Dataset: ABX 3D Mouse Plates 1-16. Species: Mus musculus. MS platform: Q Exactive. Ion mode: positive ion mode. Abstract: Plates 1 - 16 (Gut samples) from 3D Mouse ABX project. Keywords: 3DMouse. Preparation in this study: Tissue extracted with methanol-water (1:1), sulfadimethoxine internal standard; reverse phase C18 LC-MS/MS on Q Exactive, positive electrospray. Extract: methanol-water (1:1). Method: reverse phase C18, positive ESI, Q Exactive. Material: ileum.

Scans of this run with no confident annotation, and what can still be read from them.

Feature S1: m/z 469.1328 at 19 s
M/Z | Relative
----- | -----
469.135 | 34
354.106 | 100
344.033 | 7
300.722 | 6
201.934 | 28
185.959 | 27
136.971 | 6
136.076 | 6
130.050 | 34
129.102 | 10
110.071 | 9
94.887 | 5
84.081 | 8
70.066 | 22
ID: By mass alone: 136.076 C8H10NO+, 130.050 C5H8NO3+, 129.102 C6H13N2O+, 110.071 C5H8N3+, 84.081 C5H10N+, 70.066 C4H8N+. Commonly read as 70.066 (proline immonium), though other structures fit. No formula scored well. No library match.

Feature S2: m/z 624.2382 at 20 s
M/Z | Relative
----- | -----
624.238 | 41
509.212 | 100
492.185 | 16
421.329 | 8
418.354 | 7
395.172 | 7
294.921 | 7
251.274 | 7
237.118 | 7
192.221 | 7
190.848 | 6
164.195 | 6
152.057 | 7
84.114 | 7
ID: Likely formula C27H35N7O9 ([M+Na]+, ion C27H35N7NaO9+). Estimated probability 0.87.
Peak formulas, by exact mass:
  152.057: C5H6N5O+
  509.212: C23H30N6NaO6+
  624.238: precursor

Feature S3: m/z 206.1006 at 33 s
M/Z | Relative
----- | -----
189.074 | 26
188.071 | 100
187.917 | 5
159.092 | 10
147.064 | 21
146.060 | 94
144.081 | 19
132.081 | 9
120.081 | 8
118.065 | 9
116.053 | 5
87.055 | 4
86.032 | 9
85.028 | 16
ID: [M+H]+ of C11H12N2O2, probably Tryptophan, NC(Cc1c[nH]c2ccccc12)C(=O)O. Likely class: Indoles and derivatives. The selected precursor is its M+1 isotope peak. Estimated probability 0.75.

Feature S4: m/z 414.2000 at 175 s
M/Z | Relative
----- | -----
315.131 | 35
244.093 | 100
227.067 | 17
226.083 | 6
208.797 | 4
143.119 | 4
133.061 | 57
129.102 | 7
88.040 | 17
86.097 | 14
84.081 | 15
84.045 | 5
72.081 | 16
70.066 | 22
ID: By mass alone: 129.102 C6H13N2O+, 88.040 C3H6NO2+, 86.097 C5H12N+, 84.081 C5H10N+, 84.045 C4H6NO+, 72.081 C4H10N+, 70.066 C4H8N+. Commonly read as 70.066 (proline immonium), though other structures fit. No formula scored well. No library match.

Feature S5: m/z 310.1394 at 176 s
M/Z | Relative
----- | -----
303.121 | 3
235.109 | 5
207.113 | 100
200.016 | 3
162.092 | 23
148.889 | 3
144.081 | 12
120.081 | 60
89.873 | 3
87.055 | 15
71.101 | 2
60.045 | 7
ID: [M+H]+ of C14H19N3O5; a weak lead is Ser-Phe-Gly, NC(CO)C(=O)NC(Cc1ccccc1)C(=O)NCC(=O)O or something close to it. Likely class: Polypeptides. Estimated probability 0.53.
Peak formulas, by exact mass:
  60.045: C2H6NO+
  87.055: C3H7N2O+
  120.081: C8H10N+
  144.081: C10H10N+
  162.092: C10H12NO+
  207.113: C11H15N2O2+
  235.109: C12H15N2O3+ (C2H5NO2 lost)
Chance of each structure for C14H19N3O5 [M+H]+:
  Ser-Phe-Gly, NC(CO)C(=O)NC(Cc1ccccc1)C(=O)NCC(=O)O, p=45%
  something else, p=55%

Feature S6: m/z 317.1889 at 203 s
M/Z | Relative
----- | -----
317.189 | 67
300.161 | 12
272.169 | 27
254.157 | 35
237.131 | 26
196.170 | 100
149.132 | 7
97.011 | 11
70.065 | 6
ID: Likely formula C15H28N2O3S ([M+H]+, ion C15H29N2O3S+). Likely class: Carboxylic acids and derivatives. This scan alone may not settle the call. Estimated probability 0.71.
Peak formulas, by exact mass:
  70.065: C4H8N+
  97.011: C5H5S+
  149.132: C11H17+
  196.170: C12H22NO+
  237.131: C14H21OS+ (CH8N2O2 lost)
  254.157: C14H24NOS+ (CH5NO2 lost)
  272.169: C14H26NO2S+ (CH3NO lost)
  317.189: precursor

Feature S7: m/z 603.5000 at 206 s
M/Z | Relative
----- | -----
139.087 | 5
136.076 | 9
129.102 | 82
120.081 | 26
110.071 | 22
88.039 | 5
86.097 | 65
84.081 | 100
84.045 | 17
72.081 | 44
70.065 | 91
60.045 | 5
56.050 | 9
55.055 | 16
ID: By mass alone: 139.087 C7H11N2O+, 136.076 C8H10NO+, 129.102 C6H13N2O+, 120.081 C8H10N+, 110.071 C5H8N3+, 88.039 C3H6NO2+, 86.097 C5H12N+, 84.081 C5H10N+, 84.045 C4H6NO+, 72.081 C4H10N+, 70.065 C4H8N+, 60.045 C2H6NO+, 56.050 C3H6N+, 55.055 C4H7+. Commonly read as 120.081 (phenylalanine immonium), 110.071 (histidine immonium), 86.097 (leucine or isoleucine immonium), though other structures fit. No formula scored well. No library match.

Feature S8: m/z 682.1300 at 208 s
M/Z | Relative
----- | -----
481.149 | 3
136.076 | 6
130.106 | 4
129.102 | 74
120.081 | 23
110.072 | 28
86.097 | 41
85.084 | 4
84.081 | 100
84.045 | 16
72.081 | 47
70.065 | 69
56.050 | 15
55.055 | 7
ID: By mass alone: 136.076 C8H10NO+, 129.102 C6H13N2O+, 120.081 C8H10N+, 110.072 C5H8N3+, 86.097 C5H12N+, 84.081 C5H10N+, 84.045 C4H6NO+, 72.081 C4H10N+, 70.065 C4H8N+, 56.050 C3H6N+, 55.055 C4H7+. Commonly read as 120.081 (phenylalanine immonium), 110.072 (histidine immonium), 86.097 (leucine or isoleucine immonium), though other structures fit. No formula scored well. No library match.
